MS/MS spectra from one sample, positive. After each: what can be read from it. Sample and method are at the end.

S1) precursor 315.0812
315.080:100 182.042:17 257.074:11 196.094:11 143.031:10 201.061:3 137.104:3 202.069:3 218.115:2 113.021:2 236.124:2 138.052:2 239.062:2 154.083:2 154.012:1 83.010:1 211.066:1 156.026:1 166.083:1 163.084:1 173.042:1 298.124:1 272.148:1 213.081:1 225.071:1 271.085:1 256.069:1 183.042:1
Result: Tentatively EDTA, O=C(O)CN(CCN(CC(=O)O)CC(=O)O)CC(=O)O (C10H16N2O8, [M+Na]+). Likely class: Carboxylic acids and derivatives.
Chance of each structure for C10H16N2O8 [M+Na]+: EDTA, O=C(O)CN(CCN(CC(=O)O)CC(=O)O)CC(=O)O 0.64 | C=C(OO)N(CCN(CC(=O)O)CC(=O)O)C(=C)OO 0.04 | C=COON(CCN(CC(=O)O)CC(=O)O)OOC=C 0.04 | CC(=O)ON(CCN(CC(=O)O)CC(=O)O)CC(=O)O 0.04 | other 0.24
Fragment ions: 83.010 C2H4NaO2+ | 113.021 C3H6NaO3+ | 137.104 C6H14N2Na+ | 138.052 C5H9NNaO2+ | 154.012 C4H5NNaO4+ | 154.083 C6H13NNaO2+ | 156.026 C4H7NNaO4+ | 163.084 C7H12N2NaO+ | 166.083 C7H13NNaO2+ | 173.042 C5H10NaO5+ | 182.042 C6H9NNaO4+ | 196.094 C8H15NNaO3+ | 201.061 C5H13O8+ | 202.069 C6H13NNaO5+ | 225.071 C6H13N2O7+ (C4H3NaO lost) | 257.074 C8H14N2NaO6+ (C2H2O2 lost) | 315.080 C10H16N2NaO8+ precursor

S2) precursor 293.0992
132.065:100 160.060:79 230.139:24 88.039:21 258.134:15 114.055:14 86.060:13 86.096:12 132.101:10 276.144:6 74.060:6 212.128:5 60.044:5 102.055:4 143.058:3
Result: Likely EDTA, O=C(O)CN(CCN(CC(=O)O)CC(=O)O)CC(=O)O (C10H16N2O8, [M+H]+). Likely class: Carboxylic acids and derivatives.
Chance of each structure for C10H16N2O8 [M+H]+: EDTA, O=C(O)CN(CCN(CC(=O)O)CC(=O)O)CC(=O)O 0.85 | other 0.15
Fragment ions: 60.044 C2H6NO+ | 74.060 C3H8NO+ | 86.060 C4H8NO+ | 86.096 C5H12N+ | 88.039 C3H6NO2+ | 114.055 C5H8NO2+ | 132.065 C5H10NO3+ | 132.101 C6H14NO2+ | 160.060 C6H10NO4+ (piece *CCN(CC(=O)O)CC(=O)O)

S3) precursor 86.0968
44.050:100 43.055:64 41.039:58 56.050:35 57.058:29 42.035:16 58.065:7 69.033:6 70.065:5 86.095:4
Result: Ion C5H12N+, likely [M+H]+ of C5H11N; structure open.
Chance of each structure for C5H11N [M+H]+: 1-propylaziridine, CCCN1CC1 0.05 | 3-methylbutan-1-imine, CC(C)CC=N 0.05 | pentan-2-imine, CCCC(C)=N 0.04 | other 0.86
Fragment ions: 41.039 C3H5+ (C2H7N lost) | 43.055 C3H7+ (C2H5N lost) | 44.050 C2H6N+ (C3H6 lost) | 56.050 C3H6N+ (C2H6 lost) | 58.065 C3H8N+ (C2H4 lost) | 70.065 C4H8N+ (CH4 lost) | 86.095 C5H12N+ precursor

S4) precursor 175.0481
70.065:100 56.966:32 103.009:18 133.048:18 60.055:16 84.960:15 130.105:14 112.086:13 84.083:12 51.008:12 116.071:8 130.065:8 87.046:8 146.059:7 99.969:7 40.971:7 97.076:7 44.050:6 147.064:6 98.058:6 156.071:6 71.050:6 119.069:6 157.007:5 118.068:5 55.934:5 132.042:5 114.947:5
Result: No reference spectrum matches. No formula scored well. Fragments with one fitting formula: 44.050 C2H6N+.

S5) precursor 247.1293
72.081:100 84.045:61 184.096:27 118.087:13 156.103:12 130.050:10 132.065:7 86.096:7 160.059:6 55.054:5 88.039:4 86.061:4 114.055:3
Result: Tentatively gamma-glutamylvaline, CC(C)C(NC(=O)CCC(N)C(=O)O)C(=O)O (C10H18N2O5, [M+H]+). Likely class: Carboxylic acids and derivatives.
Chance of each structure for C10H18N2O5 [M+H]+: gamma-glutamylvaline, CC(C)C(NC(=O)CCC(N)C(=O)O)C(=O)O 0.69 | 2-amino-5-[[(1S)-1-carboxybutyl]amino]-5-oxopentanoic acid, CCCC(NC(=O)CCC(N)C(=O)O)C(=O)O 0.04 | other 0.27
Fragment ions: 55.054 C4H7+ | 72.081 C4H10N+ | 84.045 C4H6NO+ | 86.096 C5H12N+ | 118.087 C5H12NO2+ | 130.050 C5H8NO3+ | 132.065 C5H10NO3+ | 156.103 C8H14NO2+ (C2H5NO3 lost) | 184.096 C9H14NO3+ (CH5NO2 lost)

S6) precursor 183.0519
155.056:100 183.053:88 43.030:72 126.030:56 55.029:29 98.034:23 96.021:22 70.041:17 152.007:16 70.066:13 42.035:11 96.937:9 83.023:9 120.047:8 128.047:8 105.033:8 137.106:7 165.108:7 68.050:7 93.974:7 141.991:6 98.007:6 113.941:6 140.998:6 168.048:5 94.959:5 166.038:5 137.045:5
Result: Tentatively 1-methyluric acid, Cn1c(=O)[nH]c2[nH]c(=O)[nH]c2c1=O (C6H6N4O3, [M+H]+). Likely class: Imidazopyrimidines.
Chance of each structure for C6H6N4O3 [M+H]+: 1-methyluric acid, Cn1c(=O)[nH]c2[nH]c(=O)[nH]c2c1=O 0.60 | CN1C(=O)NC(=N)C(=NC=O)C1=O 0.17 | other 0.23
Fragment ions: 42.035 C2H4N+ | 55.029 C2H3N2+ | 68.050 C4H6N+ | 83.023 C3H3N2O+ | 98.034 C3H4N3O+ (C3H3NO2 lost) | 126.030 C4H4N3O2+ (C2H3NO lost) | 155.056 C5H7N4O2+ (CO lost) | 183.053 C6H7N4O3+ precursor

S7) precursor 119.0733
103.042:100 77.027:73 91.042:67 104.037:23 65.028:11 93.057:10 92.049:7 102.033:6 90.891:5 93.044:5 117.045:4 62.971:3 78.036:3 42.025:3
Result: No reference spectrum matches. No formula scored well. Mass differences fit C2H4 to 91.042, C3H6 to 77.027. Fragments with one fitting formula: 92.049 C6H6N+.

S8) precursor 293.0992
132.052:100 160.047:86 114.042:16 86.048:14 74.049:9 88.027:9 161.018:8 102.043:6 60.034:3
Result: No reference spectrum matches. No formula scored well.

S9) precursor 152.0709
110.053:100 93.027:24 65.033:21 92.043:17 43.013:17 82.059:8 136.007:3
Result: The ion is C8H10NO2+. Some main peaks are unassigned, so the spectrum may be mixed.

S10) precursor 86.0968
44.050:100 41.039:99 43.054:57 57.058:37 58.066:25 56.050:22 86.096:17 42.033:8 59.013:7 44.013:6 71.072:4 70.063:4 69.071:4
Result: Ion C5H12N+, likely [M+H]+ of C5H11N; structure open.
Chance of each structure for C5H11N [M+H]+: 1-propylaziridine, CCCN1CC1 0.05 | 3-methylbutan-1-imine, CC(C)CC=N 0.05 | pentan-2-imine, CCCC(C)=N 0.04 | other 0.86
Fragment ions: 41.039 C3H5+ (C2H7N lost) | 42.033 C2H4N+ (C3H8 lost) | 43.054 C3H7+ (C2H5N lost) | 44.050 C2H6N+ (C3H6 lost) | 56.050 C3H6N+ (C2H6 lost) | 58.066 C3H8N+ (C2H4 lost) | 86.096 C5H12N+ precursor

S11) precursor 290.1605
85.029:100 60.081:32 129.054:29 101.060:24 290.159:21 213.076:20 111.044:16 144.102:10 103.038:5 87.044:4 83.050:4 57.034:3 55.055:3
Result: Tentatively the lipid CAR 6:1;O2 (C13H23NO6, [M+H]+).
Fragment ions: 60.081 C3H10N+ | 85.029 C4H5O2+ | 101.060 C5H9O2+ | 103.038 C4H7O3+ | 111.044 C6H7O2+ | 129.054 C6H9O3+ | 144.102 C7H14NO2+ | 213.076 C10H13O5+ (C3H11NO lost) | 290.159 C13H24NO6+ precursor

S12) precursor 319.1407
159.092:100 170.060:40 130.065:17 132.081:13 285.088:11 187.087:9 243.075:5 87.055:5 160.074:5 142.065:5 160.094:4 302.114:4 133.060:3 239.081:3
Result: Likely Trp-Asn, NC(=O)CC(NC(=O)C(N)Cc1c[nH]c2ccccc12)C(=O)O or a close isomer (C15H18N4O4, [M+H]+). Likely class: Carboxylic acids and derivatives.
Chance of each structure for C15H18N4O4 [M+H]+: Trp-Asn, NC(=O)CC(NC(=O)C(N)Cc1c[nH]c2ccccc12)C(=O)O 0.78 | other 0.22
Fragment ions: 87.055 C3H7N2O+ | 130.065 C9H8N+ | 132.081 C9H10N+ | 142.065 C10H8N+ | 159.092 C10H11N2+ | 170.060 C11H8NO+ | 187.087 C11H11N2O+

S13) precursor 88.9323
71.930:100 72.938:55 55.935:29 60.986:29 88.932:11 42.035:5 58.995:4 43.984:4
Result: Likely inorganic or metal-containing ion.

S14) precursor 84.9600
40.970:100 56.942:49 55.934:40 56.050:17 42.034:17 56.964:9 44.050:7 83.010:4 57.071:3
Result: Likely inorganic or metal-containing ion.

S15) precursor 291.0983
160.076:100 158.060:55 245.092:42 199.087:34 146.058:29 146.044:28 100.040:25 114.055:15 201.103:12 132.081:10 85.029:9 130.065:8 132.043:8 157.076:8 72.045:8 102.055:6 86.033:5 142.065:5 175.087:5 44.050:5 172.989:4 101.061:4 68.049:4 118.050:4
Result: Ion C14H15N2O5+, likely [M+H]+ of C14H14N2O5; structure open. Likely class: Carboxylic acids and derivatives.
Fragment ions: 72.045 C3H6NO+ | 85.029 C4H5O2+ | 100.040 C4H6NO2+ | 102.055 C4H8NO2+ | 114.055 C5H8NO2+ | 130.065 C9H8N+ | 132.081 C9H10N+ | 142.065 C10H8N+ | 146.044 C5H8NO4+ | 157.076 C10H9N2+ | 158.060 C10H8NO+ | 160.076 C10H10NO+ | 175.087 C10H11N2O+ | 199.087 C12H11N2O+ (C2H4O4 lost) | 201.103 C12H13N2O+ (C2H2O4 lost) | 245.092 C13H13N2O3+ (CH2O2 lost)

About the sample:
Organism: Homo sapiens
Instrument: 6545 Q-TOF LC/MS
Dose: 40 uL injection
Title: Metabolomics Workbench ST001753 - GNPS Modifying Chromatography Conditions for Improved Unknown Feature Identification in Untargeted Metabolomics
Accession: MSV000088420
